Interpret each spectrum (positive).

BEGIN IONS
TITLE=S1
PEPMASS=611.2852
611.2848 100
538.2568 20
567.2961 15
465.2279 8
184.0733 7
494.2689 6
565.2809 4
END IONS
Losses from the precursor: CO2 to 567.2961, CH2O2 to 565.2809, C6H10O4 to 465.2279. Retention time: 790 s.

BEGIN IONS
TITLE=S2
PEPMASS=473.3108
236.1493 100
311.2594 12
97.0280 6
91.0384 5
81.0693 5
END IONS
Fragments with one fitting formula: 97.0280 C5H5O2+, 91.0384 C3H7O3+. Retention time: 746 s.

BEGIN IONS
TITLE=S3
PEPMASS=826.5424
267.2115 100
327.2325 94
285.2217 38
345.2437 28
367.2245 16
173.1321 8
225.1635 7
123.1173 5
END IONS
Fragments with one fitting formula: 173.1321 C13H17+, 123.1173 C9H15+. Retention time: 285 s.

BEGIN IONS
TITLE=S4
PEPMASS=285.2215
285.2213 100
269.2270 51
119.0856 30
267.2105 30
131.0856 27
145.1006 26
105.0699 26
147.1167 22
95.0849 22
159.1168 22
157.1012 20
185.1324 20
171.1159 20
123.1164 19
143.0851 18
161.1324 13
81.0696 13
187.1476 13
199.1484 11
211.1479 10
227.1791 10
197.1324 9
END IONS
Ion formula C20H29O+; adduct and structure open. Retention time: 154 s.
Peaks:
285.2213 C20H29O+ precursor
267.2105 C20H27+ (H2O lost)
227.1791 C17H23+ (C3H6O lost)
211.1479 C16H19+ (C4H10O lost)
199.1484 C15H19+ (C5H10O lost)
197.1324 C15H17+ (C5H12O lost)
187.1476 C14H19+ (C6H10O lost)
185.1324 C14H17+
171.1159 C13H15+
161.1324 C12H17+
159.1168 C12H15+
157.1012 C12H13+
147.1167 C11H15+
145.1006 C11H13+
143.0851 C11H11+
131.0856 C10H11+
123.1164 C9H15+
119.0856 C9H11+
105.0699 C8H9+
95.0849 C7H11+
81.0696 C6H9+

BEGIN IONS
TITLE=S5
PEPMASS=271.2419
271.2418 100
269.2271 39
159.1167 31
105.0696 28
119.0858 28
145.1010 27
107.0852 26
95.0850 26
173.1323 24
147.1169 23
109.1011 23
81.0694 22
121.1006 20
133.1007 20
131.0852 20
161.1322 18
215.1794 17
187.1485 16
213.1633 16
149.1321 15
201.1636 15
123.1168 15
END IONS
Ion formula C20H31+; adduct and structure open. Retention time: 894 s.
Peaks:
271.2418 C20H31+ precursor
215.1794 C16H23+ (C4H8 lost)
213.1633 C16H21+ (C4H10 lost)
201.1636 C15H21+ (C5H10 lost)
187.1485 C14H19+ (C6H12 lost)
173.1323 C13H17+ (C7H14 lost)
161.1322 C12H17+
159.1167 C12H15+
149.1321 C11H17+
147.1169 C11H15+
145.1010 C11H13+
133.1007 C10H13+
131.0852 C10H11+
123.1168 C9H15+
121.1006 C9H13+
119.0858 C9H11+
109.1011 C8H13+
107.0852 C8H11+
105.0696 C8H9+
95.0850 C7H11+
81.0694 C6H9+

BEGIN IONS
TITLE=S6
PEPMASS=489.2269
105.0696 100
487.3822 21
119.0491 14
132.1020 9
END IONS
Fragments with one fitting formula: 132.1020 C6H14NO2+, 105.0696 C8H9+. Retention time: 917 s.

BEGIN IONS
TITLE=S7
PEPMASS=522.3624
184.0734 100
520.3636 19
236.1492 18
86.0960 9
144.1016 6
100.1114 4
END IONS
Fragments with one fitting formula: 144.1016 C7H14NO2+, 86.0960 C5H12N+. Tentative formulas, best first: C26H52NO9+ (score 0.29, explains 84%). Retention time: 773 s.

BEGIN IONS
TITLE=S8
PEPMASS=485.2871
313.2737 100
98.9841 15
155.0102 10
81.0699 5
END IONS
Tentatively the lipid LPG 16:0 (C22H45O9P, [M+H]+). Retention time: 748 s.
Peaks:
313.2737 C19H37O3+
155.0102 C3H8O5P+
98.9841 H4O4P+
81.0699 C6H9+

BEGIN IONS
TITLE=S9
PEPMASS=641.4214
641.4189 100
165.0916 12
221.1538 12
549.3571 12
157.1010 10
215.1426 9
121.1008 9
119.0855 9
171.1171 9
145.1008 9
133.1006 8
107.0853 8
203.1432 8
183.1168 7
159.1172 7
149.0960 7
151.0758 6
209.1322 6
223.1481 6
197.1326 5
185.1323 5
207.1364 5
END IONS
Ion formula C42H57O5+; adduct and structure open. Retention time: 841 s.
Peaks:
641.4189 C42H57O5+ precursor
549.3571 C35H49O5+ (C7H8 lost)
223.1481 C17H19+
221.1538 C14H21O2+
215.1426 C15H19O+
209.1322 C16H17+
203.1432 C14H19O+
197.1326 C15H17+
185.1323 C14H17+
183.1168 C14H15+
171.1171 C13H15+
165.0916 C10H13O2+
159.1172 C12H15+
157.1010 C12H13+
151.0758 C9H11O2+
149.0960 C10H13O+
145.1008 C11H13+
133.1006 C10H13+
121.1008 C9H13+
119.0855 C9H11+
107.0853 C8H11+
Ranked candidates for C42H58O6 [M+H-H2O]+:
0.23 Fucoxanthin, CC(=O)OC1CC(C)(C)C(=C=CC(C)=CC=CC(C)=CC=CC=C(C)C=CC=C(C)C(=O)CC23OC2(C)CC(O)CC3(C)C)C(C)(O)C1
0.77 other

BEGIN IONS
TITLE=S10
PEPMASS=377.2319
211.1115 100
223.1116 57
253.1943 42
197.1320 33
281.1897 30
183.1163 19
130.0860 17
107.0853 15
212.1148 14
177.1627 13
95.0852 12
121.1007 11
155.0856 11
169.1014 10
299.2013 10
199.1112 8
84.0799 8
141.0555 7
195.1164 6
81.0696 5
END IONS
Ion C22H33O5+, likely [M+H]+ of C22H32O5; structure open. Retention time: 661 s.
Peaks:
299.2013 C20H27O2+ (C2H6O3 lost)
281.1897 C20H25O+ (C2H8O4 lost)
253.1943 C19H25+
199.1112 C14H15O+
197.1320 C15H17+
195.1164 C15H15+
183.1163 C14H15+
177.1627 C13H21+
169.1014 C13H13+
155.0856 C12H11+
121.1007 C9H13+
107.0853 C8H11+
95.0852 C7H11+
81.0696 C6H9+
Ranked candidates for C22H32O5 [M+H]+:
0.40 C=C1C(=O)C23C(O)CC4C(C)(C)CCC(OC(C)=O)C4(C)C2CCC1C3O
0.06 C=C1C(=O)C23CCC1CC2C1(COC(C)=O)CCCC(C)(CO)C1CC3O
0.54 other

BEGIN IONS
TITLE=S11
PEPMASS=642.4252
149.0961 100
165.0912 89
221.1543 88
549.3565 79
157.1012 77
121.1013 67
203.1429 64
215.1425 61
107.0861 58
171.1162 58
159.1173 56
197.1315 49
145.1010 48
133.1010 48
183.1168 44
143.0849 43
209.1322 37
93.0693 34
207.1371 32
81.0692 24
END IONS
Best ion formula, uncertain: C42H57O5+. What was isolated is the M+1 isotope of that ion. Retention time: 1008 s.

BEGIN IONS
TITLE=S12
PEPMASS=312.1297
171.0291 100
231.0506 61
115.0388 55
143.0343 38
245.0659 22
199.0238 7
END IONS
Best ion formula, uncertain: C11H22NO9+. Retention time: 271 s.
Peaks:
245.0659 C10H13O7+ (CH9NO2 lost)
231.0506 C9H11O7+ (C2H11NO2 lost)
199.0238 C8H7O6+
171.0291 C7H7O5+
143.0343 C6H7O4+
115.0388 C5H7O3+
Ranked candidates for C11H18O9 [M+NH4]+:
0.26 COC(=O)C(OC)(OC)C1OC(=O)C(OC)(OC)C1O
0.74 other

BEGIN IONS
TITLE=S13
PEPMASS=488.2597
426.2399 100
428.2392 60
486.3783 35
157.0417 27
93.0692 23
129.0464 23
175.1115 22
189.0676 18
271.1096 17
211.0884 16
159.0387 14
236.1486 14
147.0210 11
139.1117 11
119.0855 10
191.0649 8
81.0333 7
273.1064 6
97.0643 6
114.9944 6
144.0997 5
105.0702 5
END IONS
Losses from the precursor: C2H4O2 to 428.2392. Fragments with one fitting formula: 139.1117 C9H15O+, 119.0855 C9H11+, 105.0702 C8H9+, 93.0692 C7H9+, 81.0333 C5H5O+. Retention time: 802 s.

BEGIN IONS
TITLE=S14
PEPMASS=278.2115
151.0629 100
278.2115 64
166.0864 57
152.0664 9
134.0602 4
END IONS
[M+H]+ of C17H27NO2, probably 2-Ethylhexyl 4-(dimethylamino)benzoate, CCCCC(CC)COC(=O)c1ccc(N(C)C)cc1. Likely class: Benzene and substituted derivatives. Retention time: 940 s.
Peaks:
278.2115 C17H28NO2+ precursor
166.0864 C9H12NO2+ (*OC(=O)c1ccc(N(C)C)cc1)
151.0629 C8H9NO2+•
134.0602 C8H8NO+
Ranked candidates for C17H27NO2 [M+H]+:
0.82 2-Ethylhexyl 4-(dimethylamino)benzoate, CCCCC(CC)COC(=O)c1ccc(N(C)C)cc1
0.04 octyl 4-(dimethylamino)benzoate, CCCCCCCCOC(=O)c1ccc(N(C)C)cc1
0.03 octan-2-yl 4-(dimethylamino)benzoate, CCCCCCC(C)OC(=O)c1ccc(N(C)C)cc1
0.11 other

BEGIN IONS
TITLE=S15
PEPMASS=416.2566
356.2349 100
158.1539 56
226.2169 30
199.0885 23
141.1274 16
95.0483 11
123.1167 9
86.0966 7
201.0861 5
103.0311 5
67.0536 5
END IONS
Losses from the precursor: C2H4O2 to 356.2349. Fragments with one fitting formula: 158.1539 C9H20NO+, 141.1274 C9H17O+, 123.1167 C9H15+, 86.0966 C5H12N+. Tentative formulas, best first: C21H39NO5P+ (score 0.09, explains 95%). Retention time: 807 s.

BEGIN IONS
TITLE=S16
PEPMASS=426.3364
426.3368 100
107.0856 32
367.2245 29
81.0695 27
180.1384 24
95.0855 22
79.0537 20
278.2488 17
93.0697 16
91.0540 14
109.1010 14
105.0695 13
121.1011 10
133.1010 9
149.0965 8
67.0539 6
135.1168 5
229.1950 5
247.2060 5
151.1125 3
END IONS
Best ion formula, uncertain: C28H44NO2+. Retention time: 941 s.
Peaks:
426.3368 C28H44NO2+ precursor
247.2060 C17H27O+
229.1950 C17H25+
180.1384 C11H18NO+
149.0965 C10H13O+
135.1168 C10H15+
133.1010 C10H13+
121.1011 C9H13+
109.1010 C8H13+
107.0856 C8H11+
105.0695 C8H9+
95.0855 C7H11+
93.0697 C7H9+
91.0540 C7H7+
81.0695 C6H9+
79.0537 C6H7+
67.0539 C5H7+

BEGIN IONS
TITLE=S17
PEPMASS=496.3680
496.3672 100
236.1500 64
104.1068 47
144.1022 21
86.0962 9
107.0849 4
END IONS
Fragments with one fitting formula: 144.1022 C7H14NO2+, 107.0849 C8H11+, 104.1068 C5H14NO+, 86.0962 C5H12N+. Retention time: 825 s.

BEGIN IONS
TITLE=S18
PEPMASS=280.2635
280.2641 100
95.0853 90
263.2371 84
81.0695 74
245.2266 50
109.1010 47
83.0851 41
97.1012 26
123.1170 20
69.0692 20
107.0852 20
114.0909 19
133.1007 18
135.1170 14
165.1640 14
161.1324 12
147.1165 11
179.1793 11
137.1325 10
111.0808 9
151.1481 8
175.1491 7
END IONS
Likely the lipid FA 18:2 amide (C18H33NO, [M+H]+). Retention time: 887 s.
Peaks:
280.2641 C18H34NO+ precursor
263.2371 C18H31O+ (NH3 lost)
245.2266 C18H29+ (H2O + NH3 lost)
179.1793 C13H23+
165.1640 C12H21+
151.1481 C11H19+
147.1165 C11H15+
137.1325 C10H17+
135.1170 C10H15+
133.1007 C10H13+
123.1170 C9H15+
114.0909 C6H12NO+
111.0808 C7H11O+
109.1010 C8H13+
107.0852 C8H11+
97.1012 C7H13+
95.0853 C7H11+
83.0851 C6H11+
81.0695 C6H9+
69.0692 C5H9+

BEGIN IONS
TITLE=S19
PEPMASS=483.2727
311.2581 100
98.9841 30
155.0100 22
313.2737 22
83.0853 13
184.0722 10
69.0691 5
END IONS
Tentatively the lipid LPG 16:1 (C22H43O9P, [M+H]+). Retention time: 724 s.
Peaks:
313.2737 C19H37O3+
311.2581 C19H35O3+
184.0722 C9H12O4+•
155.0100 C3H8O5P+
98.9841 H4O4P+
83.0853 C6H11+
69.0691 C5H9+

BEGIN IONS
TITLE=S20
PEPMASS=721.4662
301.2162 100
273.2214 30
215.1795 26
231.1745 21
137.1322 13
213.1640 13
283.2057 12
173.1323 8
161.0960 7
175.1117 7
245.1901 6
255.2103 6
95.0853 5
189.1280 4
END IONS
Best ion formula, uncertain: C44H65O8+. Retention time: 830 s.
Peaks:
301.2162 C20H29O2+
283.2057 C20H27O+
273.2214 C19H29O+
255.2103 C19H27+
245.1901 C17H25O+
231.1745 C16H23O+
215.1795 C16H23+
213.1640 C16H21+
189.1280 C13H17O+
175.1117 C12H15O+
173.1323 C13H17+
161.0960 C11H13O+
137.1322 C10H17+
95.0853 C7H11+

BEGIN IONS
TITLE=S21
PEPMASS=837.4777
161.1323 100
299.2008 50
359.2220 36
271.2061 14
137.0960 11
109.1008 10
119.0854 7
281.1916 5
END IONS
Fragments with one fitting formula: 161.1323 C12H17+, 137.0960 C9H13O+, 119.0854 C9H11+, 109.1008 C8H13+. Retention time: 795 s.

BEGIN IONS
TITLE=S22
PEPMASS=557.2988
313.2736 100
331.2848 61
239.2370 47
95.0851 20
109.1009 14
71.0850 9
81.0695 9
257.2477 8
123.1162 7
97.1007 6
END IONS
Tentatively the lipid SQMG 16:0 (C25H48O11S, [M+H]+). Retention time: 722 s.
Peaks:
331.2848 C19H39O4+
313.2736 C19H37O3+
257.2477 C16H33O2+
239.2370 C16H31O+
123.1162 C9H15+
109.1009 C8H13+
97.1007 C7H13+
95.0851 C7H11+
81.0695 C6H9+
71.0850 C5H11+

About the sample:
Sample origin: Lobophora
Mass spectrometer: impact II
Preparation in this study: Organic extracts (MeOH; BuOH and EtOAc fractions of Dichothrix) analyzed by LC-MS/MS on a Bruker impact II.
Title: Sea Urchin Feeding studies
MassIVE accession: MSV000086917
